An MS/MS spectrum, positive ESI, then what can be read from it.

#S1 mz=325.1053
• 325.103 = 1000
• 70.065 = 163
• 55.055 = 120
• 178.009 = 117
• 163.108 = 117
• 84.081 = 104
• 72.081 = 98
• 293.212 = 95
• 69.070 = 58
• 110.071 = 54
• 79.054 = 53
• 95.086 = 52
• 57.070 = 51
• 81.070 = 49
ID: By mass alone: 163.108 C6H15N2O3+, 110.071 C5H8N3+, 95.086 C7H11+, 84.081 C5H10N+, 81.070 C6H9+, 79.054 C6H7+, 72.081 C4H10N+, 70.065 C4H8N+, 69.070 C5H9+, 57.070 C4H9+, 55.055 C4H7+. Possible markers: 110.071 (histidine immonium), 84.081 (lysine or pipecolate immonium), 70.065 (proline immonium). RT = 0.6 min

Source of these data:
Source: Mus musculus
MS platform: Q Exactive
Run details: setting: 2.5 cm from anus; material: large intestine tissue; method: reverse phase C8, positive ESI, Q Exactive Plus, ddMS2; treatment: Trypanosoma cruzi infection; health: Chagas disease; time: 12 days post infection
Dataset: Mice GIMap Large-Intestine Positive
